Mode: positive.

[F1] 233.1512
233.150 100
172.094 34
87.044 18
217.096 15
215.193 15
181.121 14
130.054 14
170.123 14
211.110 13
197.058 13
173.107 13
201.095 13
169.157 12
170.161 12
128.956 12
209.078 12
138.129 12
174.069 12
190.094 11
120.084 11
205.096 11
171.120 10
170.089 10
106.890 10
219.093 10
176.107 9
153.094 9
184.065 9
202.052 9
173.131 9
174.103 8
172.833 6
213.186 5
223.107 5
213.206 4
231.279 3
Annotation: Mass differences fit C2H4O2 to 173.131. Small ions: 173.107 C11H13N2+, 87.044 C4H7O2+. No confident formula. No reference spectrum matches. Retention 304 s.

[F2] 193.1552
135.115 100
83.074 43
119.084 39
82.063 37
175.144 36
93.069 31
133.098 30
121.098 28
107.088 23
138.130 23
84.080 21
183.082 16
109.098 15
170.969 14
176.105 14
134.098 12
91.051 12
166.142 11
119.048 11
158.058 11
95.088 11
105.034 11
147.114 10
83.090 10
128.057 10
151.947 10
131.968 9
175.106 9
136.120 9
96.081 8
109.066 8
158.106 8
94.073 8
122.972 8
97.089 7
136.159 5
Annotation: Mass differences fit H2O to 175.144. No confident formula. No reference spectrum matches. Retention 306 s.

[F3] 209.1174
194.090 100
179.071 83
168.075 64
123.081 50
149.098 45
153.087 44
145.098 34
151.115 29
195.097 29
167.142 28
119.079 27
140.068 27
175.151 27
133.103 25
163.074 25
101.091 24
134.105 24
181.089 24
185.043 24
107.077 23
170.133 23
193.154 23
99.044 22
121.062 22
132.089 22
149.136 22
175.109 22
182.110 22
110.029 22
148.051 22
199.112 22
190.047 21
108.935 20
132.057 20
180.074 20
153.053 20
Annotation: Small ions: 123.081 C8H11O+. No confident formula. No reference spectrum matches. Retention 309 s.

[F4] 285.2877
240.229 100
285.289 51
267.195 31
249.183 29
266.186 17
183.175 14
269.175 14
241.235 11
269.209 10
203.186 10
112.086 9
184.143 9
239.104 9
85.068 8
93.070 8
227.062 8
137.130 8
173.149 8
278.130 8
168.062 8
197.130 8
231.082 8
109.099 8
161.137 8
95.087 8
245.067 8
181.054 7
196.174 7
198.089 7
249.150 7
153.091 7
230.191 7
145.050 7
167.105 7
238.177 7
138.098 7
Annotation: Mass differences fit C2H7N to 240.229. No confident formula. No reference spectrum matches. Retention 311 s.

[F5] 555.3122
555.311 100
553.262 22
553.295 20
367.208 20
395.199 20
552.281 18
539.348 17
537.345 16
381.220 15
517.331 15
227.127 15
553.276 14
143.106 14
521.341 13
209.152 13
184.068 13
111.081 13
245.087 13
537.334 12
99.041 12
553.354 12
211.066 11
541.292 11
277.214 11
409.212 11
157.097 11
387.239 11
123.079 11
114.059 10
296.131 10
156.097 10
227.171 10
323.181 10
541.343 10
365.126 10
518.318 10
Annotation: Best ion formula, uncertain: C27H48NaO10+. Another ion of the same compound would help confirm this. Retention 313 s.

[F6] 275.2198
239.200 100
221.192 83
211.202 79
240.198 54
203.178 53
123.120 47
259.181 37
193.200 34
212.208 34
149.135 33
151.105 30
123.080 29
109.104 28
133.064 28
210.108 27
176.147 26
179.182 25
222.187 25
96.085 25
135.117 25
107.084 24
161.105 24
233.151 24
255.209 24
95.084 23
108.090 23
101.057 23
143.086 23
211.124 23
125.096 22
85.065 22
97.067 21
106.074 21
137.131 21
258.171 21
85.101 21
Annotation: Small ions: 85.101 C6H13+. No confident formula. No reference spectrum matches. Retention 319 s.

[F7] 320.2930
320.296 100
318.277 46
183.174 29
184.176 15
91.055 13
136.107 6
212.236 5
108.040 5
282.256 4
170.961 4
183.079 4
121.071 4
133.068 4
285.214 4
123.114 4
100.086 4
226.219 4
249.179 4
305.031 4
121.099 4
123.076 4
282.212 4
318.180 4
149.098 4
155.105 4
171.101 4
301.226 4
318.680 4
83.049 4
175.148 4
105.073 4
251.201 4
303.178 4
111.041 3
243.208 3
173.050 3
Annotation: Best ion formula, uncertain: C21H38NO+. A better scan would help confirm this. Retention 323 s.

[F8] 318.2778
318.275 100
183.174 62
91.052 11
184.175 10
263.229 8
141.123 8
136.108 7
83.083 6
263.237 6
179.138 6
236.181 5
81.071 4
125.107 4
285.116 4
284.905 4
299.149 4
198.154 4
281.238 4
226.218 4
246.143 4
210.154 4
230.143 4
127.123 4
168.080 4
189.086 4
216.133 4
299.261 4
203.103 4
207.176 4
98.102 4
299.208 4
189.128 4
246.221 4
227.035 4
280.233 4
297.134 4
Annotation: No confident formula. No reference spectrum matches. Retention 325 s.

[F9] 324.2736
307.248 100 C16H35O5+ (loss of NH3)
308.252 23
133.085 21
195.123 12 C8H19O5+
177.111 9 C8H17O4+
196.121 8
89.059 7 C4H9O2+
309.257 6
151.094 6
157.157 5
113.132 4 C8H17+
324.275 4 C16H38NO5+ precursor
Annotation: C16H38NO5+; most likely C16H34O5 as [M+NH4]+. No structure assigned. A better scan would help confirm this. Retention 329 s.
Structure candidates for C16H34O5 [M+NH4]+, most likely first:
CCCCCCCCOCCOCCOCCOCCO, p=0.33
something else, p=0.67

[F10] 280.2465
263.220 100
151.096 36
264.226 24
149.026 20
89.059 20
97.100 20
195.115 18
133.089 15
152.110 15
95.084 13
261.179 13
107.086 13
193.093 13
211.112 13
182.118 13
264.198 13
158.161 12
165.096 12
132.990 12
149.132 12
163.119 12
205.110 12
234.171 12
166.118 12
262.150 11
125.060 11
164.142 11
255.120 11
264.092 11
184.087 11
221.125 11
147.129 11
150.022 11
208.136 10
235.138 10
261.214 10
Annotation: Best ion formula, uncertain: C14H34NO4+. A better scan would help confirm this. Retention 329 s.

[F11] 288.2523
288.252 100 C16H34NO3+ precursor
106.086 91 C4H12NO2+
88.075 54 C4H10NO+
227.199 34
107.089 18
270.240 16
85.072 9
233.189 9
228.196 8 C13H26NO2+ (loss of C3H8O)
216.189 7
173.092 7
125.060 7 C7H9O2+
225.134 6
265.117 6
286.206 6
137.089 6
208.082 6
277.107 6
147.083 6
167.115 6
99.084 5
123.119 5
151.110 5
244.136 5
127.145 5
189.051 5
244.173 5
153.084 5
270.273 5
286.135 5
203.104 5
269.078 5
268.299 5
177.132 5
123.085 5
169.159 5 C11H21O+
Annotation: Tentatively Lauryl diethanolamide, CCCCCCCCCCCC(=O)N(CCO)CCO or a related isomer (C16H33NO3, [M+H]+). Retention 337 s.
Structure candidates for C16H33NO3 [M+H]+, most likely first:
Lauryl diethanolamide, CCCCCCCCCCCC(=O)N(CCO)CCO, p=0.62
something else, p=0.38

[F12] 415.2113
119.085 100 C9H11+
135.079 31
415.213 15 C24H31O6+ precursor
91.054 8 C7H7+
111.076 7
133.068 7
136.086 7
399.299 6
129.050 6
400.296 6
326.256 5
405.769 5
413.263 5
127.040 5 C6H7O3+
145.103 5
162.076 5
95.051 5
133.104 5
258.181 5
260.171 5
201.137 5
397.277 5
100.044 5
329.168 5
331.712 5
186.140 4
207.211 4
260.226 4
158.103 4
132.059 4
301.172 4
342.354 4
159.070 4
187.146 4
377.269 4
120.086 4
Annotation: Best ion formula, uncertain: C24H31O6+. A better scan would help confirm this. Retention 337 s.

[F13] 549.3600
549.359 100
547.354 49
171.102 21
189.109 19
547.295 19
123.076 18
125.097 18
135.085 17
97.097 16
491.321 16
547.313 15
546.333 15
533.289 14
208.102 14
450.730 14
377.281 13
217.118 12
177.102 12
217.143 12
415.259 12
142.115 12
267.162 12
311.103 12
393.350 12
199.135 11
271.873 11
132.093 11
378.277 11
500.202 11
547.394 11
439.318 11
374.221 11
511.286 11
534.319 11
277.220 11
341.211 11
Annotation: Best ion formula, uncertain: C26H54NaO10+. Another ion of the same compound would help confirm this. Some main peaks are unassigned, so the spectrum may be mixed. Retention 339 s.

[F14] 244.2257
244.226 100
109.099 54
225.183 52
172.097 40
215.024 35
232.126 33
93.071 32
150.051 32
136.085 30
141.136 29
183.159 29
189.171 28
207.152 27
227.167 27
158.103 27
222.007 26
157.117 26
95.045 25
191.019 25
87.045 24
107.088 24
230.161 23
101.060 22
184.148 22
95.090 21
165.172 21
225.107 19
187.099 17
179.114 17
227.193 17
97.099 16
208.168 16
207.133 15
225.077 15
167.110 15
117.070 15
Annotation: Best ion formula, uncertain: C14H30NO2+. A better scan would help confirm this. Some main peaks are unassigned, so the spectrum may be mixed. Retention 341 s.

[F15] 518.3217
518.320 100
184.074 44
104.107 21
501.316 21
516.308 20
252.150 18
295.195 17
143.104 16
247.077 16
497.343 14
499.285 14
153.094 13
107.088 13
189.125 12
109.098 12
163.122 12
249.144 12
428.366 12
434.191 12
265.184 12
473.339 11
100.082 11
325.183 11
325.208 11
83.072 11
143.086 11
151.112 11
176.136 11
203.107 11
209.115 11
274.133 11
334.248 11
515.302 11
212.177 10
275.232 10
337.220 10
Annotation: Best ion formula, uncertain: C26H49NO7P+. A better scan would help confirm this. Retention 343 s.

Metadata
Listed for the study as a whole: Homo sapiens, environmental samples
Acquired on: maXis
Preparation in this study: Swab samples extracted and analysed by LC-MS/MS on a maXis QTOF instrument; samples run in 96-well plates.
Material: house floor surface
Title: Amazon skin and environmental samples
MassIVE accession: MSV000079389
